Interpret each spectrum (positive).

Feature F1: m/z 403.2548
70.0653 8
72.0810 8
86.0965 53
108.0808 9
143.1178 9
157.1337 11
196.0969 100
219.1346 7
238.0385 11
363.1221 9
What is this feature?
Best ion formula, uncertain: C18H35N4O6+. Another ion of the same compound would help confirm this. It comes off at 2.8 min.
Peaks:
- 70.0653 C4H8N+
- 72.0810 C4H10N+
- 86.0965 C5H12N+
- 108.0808 C7H10N+
- 143.1178 C7H15N2O+
- 157.1337 C8H17N2O+
- 196.0969 C10H14NO3+
- 219.1346 C9H19N2O4+ (C9H16N2O2 lost)

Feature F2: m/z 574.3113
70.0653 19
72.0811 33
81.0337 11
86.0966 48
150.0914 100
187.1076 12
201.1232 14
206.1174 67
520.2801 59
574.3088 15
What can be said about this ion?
Losses from the precursor: 3 H2O to 520.2801. Small ions: 150.0914 C9H12NO+, 86.0966 C5H12N+, 81.0337 C5H5O+, 72.0811 C4H10N+, 70.0653 C4H8N+. Possible markers: 86.0966 (leucine or isoleucine immonium), 70.0653 (proline immonium). Ranked ion formulas (unconfirmed): C30H44N3O8+, score 0.17. It comes off at 2.8 min.

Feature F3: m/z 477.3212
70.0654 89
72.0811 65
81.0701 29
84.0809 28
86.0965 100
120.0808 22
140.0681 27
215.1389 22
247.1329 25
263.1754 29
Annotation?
Small ions: 120.0808 C8H10N+, 86.0965 C5H12N+, 84.0809 C5H10N+, 81.0701 C6H9+, 72.0811 C4H10N+, 70.0654 C4H8N+. Possible markers: 120.0808 (phenylalanine immonium), 86.0965 (leucine or isoleucine immonium), 84.0809 (lysine or pipecolate immonium). It comes off at 2.9 min.

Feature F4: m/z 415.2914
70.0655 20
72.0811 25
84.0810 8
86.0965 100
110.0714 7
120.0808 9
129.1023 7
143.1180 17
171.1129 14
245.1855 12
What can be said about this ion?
[M+H]+ of C20H38N4O5; a weak lead is CC(C)CC(NC(=O)C(CC(C)C)NC(=O)C(NC(=O)C(C)N)C(C)C)C(=O)O or something close to it. Likely class: Polypeptides. It comes off at 2.9 min.
Peaks:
- 70.0655 C4H8N+
- 72.0811 C4H10N+
- 84.0810 C5H10N+
- 86.0965 C5H12N+
- 110.0714 C5H8N3+
- 120.0808 C8H10N+
- 129.1023 C6H13N2O+
- 143.1180 C7H15N2O+
- 171.1129 C8H15N2O2+
- 245.1855 C12H25N2O3+ (C8H14N2O2 lost)

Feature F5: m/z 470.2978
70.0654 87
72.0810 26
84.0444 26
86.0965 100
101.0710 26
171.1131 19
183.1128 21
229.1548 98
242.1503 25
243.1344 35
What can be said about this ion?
C22H40N5O6+; most likely C22H39N5O6 as [M+H]+. No structure assigned. It comes off at 3.0 min.
Peaks:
- 70.0654 C4H8N+
- 72.0810 C4H10N+
- 84.0444 C4H6NO+
- 86.0965 C5H12N+
- 101.0710 C4H9N2O+
- 171.1131 C8H15N2O2+
- 183.1128 C9H15N2O2+
- 229.1548 C11H21N2O3+
- 242.1503 C11H20N3O3+
- 243.1344 C11H19N2O4+

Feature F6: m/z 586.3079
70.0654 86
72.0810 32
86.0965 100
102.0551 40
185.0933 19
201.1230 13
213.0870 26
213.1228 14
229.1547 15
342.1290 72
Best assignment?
[M+H]+ of C26H43N5O10; a weak lead is CCC(C)C(NC(=O)C(CC(=O)O)NC(=O)C(NC(=O)C1CCCN1C(=O)C(N)CCC(=O)O)C(C)CC)C(=O)O or something close to it. Likely class: Polypeptides. It comes off at 3.0 min.
Peaks:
- 70.0654 C4H8N+
- 72.0810 C4H10N+
- 86.0965 C5H12N+
- 102.0551 C4H8NO2+
- 201.1230 C9H17N2O3+
- 213.0870 C9H13N2O4+
- 213.1228 C10H17N2O3+
- 229.1547 C11H21N2O3+
- 342.1290 C14H20N3O7+

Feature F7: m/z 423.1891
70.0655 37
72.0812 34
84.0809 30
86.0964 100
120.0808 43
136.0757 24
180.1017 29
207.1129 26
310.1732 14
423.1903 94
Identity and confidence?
Small ions: 136.0757 C8H10NO+, 120.0808 C8H10N+, 86.0964 C5H12N+, 84.0809 C5H10N+, 72.0812 C4H10N+, 70.0655 C4H8N+. Possible markers: 136.0757 (tyrosine immonium), 120.0808 (phenylalanine immonium), 86.0964 (leucine or isoleucine immonium). It comes off at 3.0 min.

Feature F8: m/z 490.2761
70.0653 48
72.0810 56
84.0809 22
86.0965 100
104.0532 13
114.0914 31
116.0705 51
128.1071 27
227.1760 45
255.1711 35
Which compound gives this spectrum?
C22H40N3O9+; most likely C22H39N3O9 as [M+H]+. No structure assigned. Likely class: Carboxylic acids and derivatives. It comes off at 3.1 min.
Peaks:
- 70.0653 C4H8N+
- 72.0810 C4H10N+
- 84.0809 C5H10N+
- 86.0965 C5H12N+
- 114.0914 C6H12NO+
- 116.0705 C5H10NO2+
- 128.1071 C7H14NO+
- 227.1760 C12H23N2O2+
- 255.1711 C13H23N2O3+

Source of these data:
Source: Rattus norvegicus
Mass spectrometer: maXis
Method: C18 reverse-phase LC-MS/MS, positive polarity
Material: feces
Data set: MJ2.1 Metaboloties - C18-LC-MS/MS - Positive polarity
